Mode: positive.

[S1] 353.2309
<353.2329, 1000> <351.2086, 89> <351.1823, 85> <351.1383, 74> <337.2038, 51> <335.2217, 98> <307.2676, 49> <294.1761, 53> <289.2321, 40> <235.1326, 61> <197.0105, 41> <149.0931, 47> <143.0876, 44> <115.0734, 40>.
Tentative composition C20H33O5+. Retention 195 s.

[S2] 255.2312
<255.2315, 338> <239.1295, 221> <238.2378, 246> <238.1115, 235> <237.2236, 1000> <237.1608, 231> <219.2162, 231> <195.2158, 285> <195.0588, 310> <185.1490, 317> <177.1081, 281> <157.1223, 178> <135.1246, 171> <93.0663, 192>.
C16H31O2+; most likely C16H30O2 as [M+H]+. No structure assigned. Some main peaks are unassigned, so the spectrum may be mixed. Retention 196 s.

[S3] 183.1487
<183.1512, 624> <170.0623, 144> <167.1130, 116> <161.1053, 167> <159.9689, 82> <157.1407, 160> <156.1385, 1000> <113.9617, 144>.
Losses from the precursor: HCN to 156.1385. Candidate ion formulas, none certain: C10H19N2O+ 0.10. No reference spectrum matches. Retention 197 s.

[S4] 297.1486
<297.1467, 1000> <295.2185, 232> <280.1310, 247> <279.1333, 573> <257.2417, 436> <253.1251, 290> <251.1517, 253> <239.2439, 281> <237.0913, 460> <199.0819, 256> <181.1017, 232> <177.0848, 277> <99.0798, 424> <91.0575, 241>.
Tentative composition C19H21O3+. Some main peaks are unassigned, so the spectrum may be mixed. Retention 199 s.

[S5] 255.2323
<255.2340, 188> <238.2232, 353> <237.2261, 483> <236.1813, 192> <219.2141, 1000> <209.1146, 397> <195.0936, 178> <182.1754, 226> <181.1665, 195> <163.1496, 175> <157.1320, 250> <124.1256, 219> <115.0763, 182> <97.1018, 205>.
Tentative composition C16H31O2+. Some main peaks are unassigned, so the spectrum may be mixed. Retention 200 s.

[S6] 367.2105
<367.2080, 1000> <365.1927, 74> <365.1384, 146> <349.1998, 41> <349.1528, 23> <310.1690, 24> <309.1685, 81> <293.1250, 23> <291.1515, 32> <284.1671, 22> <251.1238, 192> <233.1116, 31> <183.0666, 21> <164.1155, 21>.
Tentative composition C18H32NaO6+. This scan alone may not settle the call. Retention 201 s.

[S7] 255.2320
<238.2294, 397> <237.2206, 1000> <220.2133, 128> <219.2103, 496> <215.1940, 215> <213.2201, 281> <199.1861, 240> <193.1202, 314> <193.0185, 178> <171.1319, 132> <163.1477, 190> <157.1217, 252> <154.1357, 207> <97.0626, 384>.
C16H31O2+; most likely C16H30O2 as [M+H]+. No structure assigned. Estimated probability 0.72. Retention 202 s.
Peak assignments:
237.2206: C16H29O+ (loss of H2O)
219.2103: C16H27+ (loss of 2 H2O)
213.2201: C14H29O+ (loss of C2H2O)
157.1217: C9H17O2+ (loss of C7H14)

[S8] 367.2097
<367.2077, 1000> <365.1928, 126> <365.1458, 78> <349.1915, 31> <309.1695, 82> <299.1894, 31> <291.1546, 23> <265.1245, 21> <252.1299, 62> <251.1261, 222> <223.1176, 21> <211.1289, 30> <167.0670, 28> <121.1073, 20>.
Tentative composition C18H32NaO6+. This scan alone may not settle the call. Retention 203 s.

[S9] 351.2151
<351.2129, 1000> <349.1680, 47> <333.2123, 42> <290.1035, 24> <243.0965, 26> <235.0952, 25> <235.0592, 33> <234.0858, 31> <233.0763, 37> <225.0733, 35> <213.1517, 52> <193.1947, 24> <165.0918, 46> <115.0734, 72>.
Tentative composition C20H31O5+. This scan alone may not settle the call. Retention 203 s.

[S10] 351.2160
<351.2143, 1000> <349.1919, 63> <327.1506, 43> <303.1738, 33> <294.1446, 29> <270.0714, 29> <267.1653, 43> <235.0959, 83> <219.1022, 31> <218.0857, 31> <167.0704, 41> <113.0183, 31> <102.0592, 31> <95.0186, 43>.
C20H31O5+; most likely C20H30O5 as [M+H]+. No structure assigned. Retention 204 s.

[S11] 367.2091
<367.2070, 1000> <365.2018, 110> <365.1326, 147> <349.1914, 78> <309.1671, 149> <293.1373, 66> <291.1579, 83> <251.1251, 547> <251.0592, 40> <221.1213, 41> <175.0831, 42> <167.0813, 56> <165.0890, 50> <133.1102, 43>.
Tentative composition C18H32NaO6+. Estimated probability 0.58. Retention 204 s.
Peak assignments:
367.2070: C18H32NaO6+ (precursor)
293.1373: C14H22NaO5+ (loss of C4H10O)
251.1251: C12H20NaO4+ (loss of C6H12O2)
165.0890: C8H14NaO2+

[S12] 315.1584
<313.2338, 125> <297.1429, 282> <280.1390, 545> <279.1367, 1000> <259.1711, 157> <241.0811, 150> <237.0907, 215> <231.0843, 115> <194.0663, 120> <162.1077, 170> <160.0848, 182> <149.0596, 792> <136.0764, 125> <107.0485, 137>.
C19H23O4+; most likely C19H22O4 as [M+H]+. No structure assigned. Retention 207 s.

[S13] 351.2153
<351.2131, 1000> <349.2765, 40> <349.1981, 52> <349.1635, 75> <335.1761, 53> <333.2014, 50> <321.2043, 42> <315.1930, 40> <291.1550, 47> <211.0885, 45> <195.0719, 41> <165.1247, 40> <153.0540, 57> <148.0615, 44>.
Tentative composition C20H31O5+. Retention 211 s.

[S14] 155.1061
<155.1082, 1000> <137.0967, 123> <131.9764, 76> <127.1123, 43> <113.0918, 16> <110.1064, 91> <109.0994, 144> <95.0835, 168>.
Losses from the precursor: H2O to 137.0967, CO to 127.1123. Low-mass fragments fit 137.0967 C9H13O+, 127.1123 C8H15O+. No formula scored well. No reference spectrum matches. Retention 214 s.

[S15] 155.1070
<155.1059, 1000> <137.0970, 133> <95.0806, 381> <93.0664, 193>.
C9H15O2+; most likely C9H14O2 as [M+H]+. No structure assigned. Retention 215 s.

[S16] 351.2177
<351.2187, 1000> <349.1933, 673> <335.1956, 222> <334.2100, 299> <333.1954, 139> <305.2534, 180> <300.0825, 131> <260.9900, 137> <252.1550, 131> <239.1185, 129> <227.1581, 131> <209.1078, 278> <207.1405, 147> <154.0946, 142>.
Tentative composition C20H31O5+. This scan alone may not settle the call. Some main peaks are unassigned, so the spectrum may be mixed. Retention 215 s.

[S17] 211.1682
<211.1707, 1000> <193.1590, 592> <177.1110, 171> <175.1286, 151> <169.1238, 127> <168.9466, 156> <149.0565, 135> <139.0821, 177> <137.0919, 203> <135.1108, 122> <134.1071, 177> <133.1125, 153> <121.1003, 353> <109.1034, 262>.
Tentative composition C13H23O2+. Retention 217 s.

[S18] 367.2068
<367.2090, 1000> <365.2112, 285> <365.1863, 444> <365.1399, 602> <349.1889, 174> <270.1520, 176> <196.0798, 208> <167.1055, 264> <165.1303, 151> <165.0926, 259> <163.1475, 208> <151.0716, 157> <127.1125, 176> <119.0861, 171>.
Tentative composition C18H32NaO6+. This scan alone may not settle the call. Retention 217 s.

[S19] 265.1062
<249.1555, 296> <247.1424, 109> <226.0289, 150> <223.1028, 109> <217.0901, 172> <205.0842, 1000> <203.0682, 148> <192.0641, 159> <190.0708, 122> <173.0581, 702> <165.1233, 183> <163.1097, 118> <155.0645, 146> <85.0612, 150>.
Tentative composition C14H17O5+. Retention 219 s.

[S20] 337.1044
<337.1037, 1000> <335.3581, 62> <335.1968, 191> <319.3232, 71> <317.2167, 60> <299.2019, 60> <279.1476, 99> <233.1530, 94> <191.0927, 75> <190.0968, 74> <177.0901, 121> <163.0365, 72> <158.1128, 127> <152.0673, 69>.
Tentative composition C18H18NaO5+. Another ion of the same compound would help confirm this. Retention 220 s.

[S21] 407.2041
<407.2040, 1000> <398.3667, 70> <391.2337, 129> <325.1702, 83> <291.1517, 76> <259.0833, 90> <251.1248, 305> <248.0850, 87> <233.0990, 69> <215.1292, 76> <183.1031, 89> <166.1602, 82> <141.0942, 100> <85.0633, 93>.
Tentative composition C22H31O7+. This scan alone may not settle the call. Retention 220 s.

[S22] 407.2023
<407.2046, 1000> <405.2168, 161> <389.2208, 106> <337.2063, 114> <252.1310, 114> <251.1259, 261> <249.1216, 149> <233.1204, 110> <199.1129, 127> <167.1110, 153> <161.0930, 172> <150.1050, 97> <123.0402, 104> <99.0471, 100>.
Tentative composition C22H31O7+. This scan alone may not settle the call. Retention 221 s.

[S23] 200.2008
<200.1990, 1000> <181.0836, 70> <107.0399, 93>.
The ion is C12H26NO+. This scan alone may not settle the call. Retention 222 s.

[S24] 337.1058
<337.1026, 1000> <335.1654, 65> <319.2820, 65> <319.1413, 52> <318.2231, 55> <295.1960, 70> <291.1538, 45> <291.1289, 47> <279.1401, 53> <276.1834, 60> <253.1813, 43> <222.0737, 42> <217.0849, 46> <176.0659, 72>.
Tentative composition C18H18NaO5+. Another ion of the same compound would help confirm this. Retention 225 s.

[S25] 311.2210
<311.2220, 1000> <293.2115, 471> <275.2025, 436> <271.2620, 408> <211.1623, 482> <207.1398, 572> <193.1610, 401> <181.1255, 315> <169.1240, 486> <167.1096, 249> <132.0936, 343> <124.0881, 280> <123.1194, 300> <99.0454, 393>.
Tentative composition C18H31O4+. Some main peaks are unassigned, so the spectrum may be mixed. Retention 228 s.

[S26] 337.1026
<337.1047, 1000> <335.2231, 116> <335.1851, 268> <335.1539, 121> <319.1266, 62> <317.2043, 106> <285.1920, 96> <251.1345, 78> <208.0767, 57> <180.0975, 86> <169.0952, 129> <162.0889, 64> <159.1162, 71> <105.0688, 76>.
Tentative composition C18H18NaO5+. Another ion of the same compound would help confirm this. Retention 228 s.

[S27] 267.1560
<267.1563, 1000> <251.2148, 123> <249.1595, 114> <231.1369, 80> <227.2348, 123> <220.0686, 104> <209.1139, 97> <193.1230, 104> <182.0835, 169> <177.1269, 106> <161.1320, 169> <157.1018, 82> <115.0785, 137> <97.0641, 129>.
Tentative composition C13H24NaO4+. This scan alone may not settle the call. Retention 228 s.

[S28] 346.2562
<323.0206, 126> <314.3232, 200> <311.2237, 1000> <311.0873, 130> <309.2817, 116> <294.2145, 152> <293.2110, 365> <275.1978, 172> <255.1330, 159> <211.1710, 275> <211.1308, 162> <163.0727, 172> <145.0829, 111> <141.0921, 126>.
The ion is C18H36NO5+. This scan alone may not settle the call. Retention 228 s.

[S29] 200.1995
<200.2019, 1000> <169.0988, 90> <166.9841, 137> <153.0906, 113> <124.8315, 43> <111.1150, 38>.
Tentative composition C12H26NO+. Retention 228 s.

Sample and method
Sample origin: Homo sapiens
Acquired on: maXis
Preparation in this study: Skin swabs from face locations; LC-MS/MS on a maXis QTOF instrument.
This injection: material: facial skin swab; time: day 14, 24 hours after use; treatment: Colgate facial cleanser
Project: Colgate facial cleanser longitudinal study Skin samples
